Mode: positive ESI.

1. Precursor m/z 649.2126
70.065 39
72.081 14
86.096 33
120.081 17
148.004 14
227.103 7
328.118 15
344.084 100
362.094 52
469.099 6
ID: Fragments with one fitting formula: 120.081 C8H10N+, 86.096 C5H12N+, 72.081 C4H10N+, 70.065 C4H8N+. RT 2.2 min.

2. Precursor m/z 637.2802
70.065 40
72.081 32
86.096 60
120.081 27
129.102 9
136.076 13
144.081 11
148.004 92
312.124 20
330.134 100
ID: Tentative formulas, best first: C27H45N2O15+ 0.36. Fragments with one fitting formula: 144.081 C10H10N+, 136.076 C8H10NO+, 129.102 C6H13N2O+, 120.081 C8H10N+, 86.096 C5H12N+, 72.081 C4H10N+, 70.065 C4H8N+. RT 2.2 min.

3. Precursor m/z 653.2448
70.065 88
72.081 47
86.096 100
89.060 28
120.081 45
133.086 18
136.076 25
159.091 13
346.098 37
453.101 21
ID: Fragments with one fitting formula: 159.091 C10H11N2+, 120.081 C8H10N+, 89.060 C4H9O2+, 86.096 C5H12N+, 72.081 C4H10N+, 70.065 C4H8N+. RT 2.2 min.

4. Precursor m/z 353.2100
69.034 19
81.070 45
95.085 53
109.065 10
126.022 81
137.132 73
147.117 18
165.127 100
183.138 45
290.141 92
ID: Fragments with one fitting formula: 147.117 C11H15+, 137.132 C10H17+, 95.085 C7H11+, 81.070 C6H9+, 69.034 C4H5O+. RT 2.2 min.

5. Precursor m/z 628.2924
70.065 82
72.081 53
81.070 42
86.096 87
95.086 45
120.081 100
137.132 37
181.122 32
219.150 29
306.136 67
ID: Fragments with one fitting formula: 137.132 C10H17+, 120.081 C8H10N+, 95.086 C7H11+, 86.096 C5H12N+, 81.070 C6H9+, 72.081 C4H10N+, 70.065 C4H8N+. RT 2.2 min.

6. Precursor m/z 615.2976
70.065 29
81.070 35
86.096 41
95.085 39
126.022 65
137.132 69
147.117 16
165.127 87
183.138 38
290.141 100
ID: Fragments with one fitting formula: 147.117 C11H15+, 137.132 C10H17+, 95.085 C7H11+, 86.096 C5H12N+, 81.070 C6H9+, 70.065 C4H8N+. RT 2.2 min.

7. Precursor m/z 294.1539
69.034 100 C4H5O+
87.044 93 C4H7O2+
105.055 34 C4H9O3+
155.070 29 C8H11O3+
173.081 31 C8H13O4+
191.091 19 C8H15O5+
259.117 5 C12H19O6+ (loss of H2O + NH3)
ID: Likely 3R-[3R-(3R-Hydroxybutyryloxy)-butyryloxy)buteric acid, CC(O)CC(=O)OC(C)CC(=O)OC(C)CC(=O)O (C12H20O7, [M+NH4]+). RT 2.3 min.
Ranked candidates for C12H20O7 [M+NH4]+: 3R-[3R-(3R-Hydroxybutyryloxy)-butyryloxy)buteric acid, CC(O)CC(=O)OC(C)CC(=O)OC(C)CC(=O)O (0.71) | 2-[3-(4-hydroxybutanoyloxy)butanoyloxy]butanoic acid, CCC(OC(=O)CC(C)OC(=O)CCCO)C(=O)O (0.04) | not listed (0.25)

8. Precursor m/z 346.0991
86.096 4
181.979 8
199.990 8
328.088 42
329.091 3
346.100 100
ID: Neutral losses: H2O to 328.088. Fragments with one fitting formula: 86.096 C5H12N+. RT 2.2 min.

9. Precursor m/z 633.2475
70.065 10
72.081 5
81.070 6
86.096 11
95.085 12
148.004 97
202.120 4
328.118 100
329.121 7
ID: Fragments with one fitting formula: 95.085 C7H11+, 86.096 C5H12N+, 81.070 C6H9+, 70.065 C4H8N+. RT 2.2 min.

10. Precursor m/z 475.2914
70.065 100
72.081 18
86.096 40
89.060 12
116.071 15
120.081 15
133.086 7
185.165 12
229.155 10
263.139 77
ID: Tentative formulas, best first: C25H39N4O5+ 0.10. Fragments with one fitting formula: 133.086 C6H13O3+, 120.081 C8H10N+, 116.071 C5H10NO2+, 89.060 C4H9O2+, 86.096 C5H12N+, 72.081 C4H10N+, 70.065 C4H8N+. RT 2.3 min.

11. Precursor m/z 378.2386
72.081 36 C4H10N+
73.029 17 C3H5O2+
80.055 19
86.096 59 C5H12N+
89.060 100
102.067 16
133.086 59
177.112 23
185.165 49 C10H21N2O+
213.160 18 C11H21N2O2+
ID: [M+H]+ of C20H31N3O4; a weak lead is Val-Leu-Phe, CC(C)CC(NC(=O)C(N)C(C)C)C(=O)NC(Cc1ccccc1)C(=O)O or something close to it. Class: Polypeptides. RT 2.3 min.

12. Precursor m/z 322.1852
70.065 62
81.070 59 C6H9+
86.096 53
87.044 59 C4H7O2+
95.085 100 C7H11+
137.132 47 C10H17+
140.038 22
163.112 30 C11H15O+
181.122 37 C11H17O2+
306.136 19
ID: Composition C14H28NO7+; not identified further. This scan alone may not settle the call. RT 2.2 min.

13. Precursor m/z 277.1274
69.034 100 C4H5O+
87.044 99 C4H7O2+
105.055 27 C4H9O3+
155.070 11 C8H11O3+
173.081 8 C8H13O4+
ID: Likely 3R-[3R-(3R-Hydroxybutyryloxy)-butyryloxy)buteric acid, CC(O)CC(=O)OC(C)CC(=O)OC(C)CC(=O)O (C12H20O7, [M+H]+). Class: Carboxylic acids and derivatives. RT 2.3 min.
Ranked candidates for C12H20O7 [M+H]+: 3R-[3R-(3R-Hydroxybutyryloxy)-butyryloxy)buteric acid, CC(O)CC(=O)OC(C)CC(=O)OC(C)CC(=O)O (0.76) | not listed (0.24)

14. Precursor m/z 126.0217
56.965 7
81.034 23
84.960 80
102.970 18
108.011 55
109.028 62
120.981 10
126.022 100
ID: Composition C2H8NO3S+; not identified further. This scan alone may not settle the call. Some main peaks are unassigned, so the spectrum may be mixed. RT 2.2 min.

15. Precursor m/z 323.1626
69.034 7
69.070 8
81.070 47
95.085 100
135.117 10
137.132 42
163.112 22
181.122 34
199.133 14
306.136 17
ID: Tentative formulas, best first: C13H27N2O5S+ 0.61; C21H23O3+ 0.29. If right, neutral C13H26N2O5S, [M+H]+. If C13H27N2O5S+: assigned ions: 306.136 C13H24NO5S+, 199.133 C11H19O3+, 181.122 C11H17O2+, 163.112 C11H15O+, 137.132 C10H17+, 135.117 C10H15+, 95.085 C7H11+, 81.070 C6H9+, 69.070 C5H9+, 69.034 C4H5O+. Neutral losses: NH3 to 306.136. RT 2.2 min.

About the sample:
Source given for the study: environmental samples
Instrument: Q Exactive
Preparation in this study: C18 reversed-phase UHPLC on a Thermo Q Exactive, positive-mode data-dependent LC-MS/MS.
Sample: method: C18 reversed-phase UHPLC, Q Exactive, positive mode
Data set: EMP 500 Metabolomics
Keywords: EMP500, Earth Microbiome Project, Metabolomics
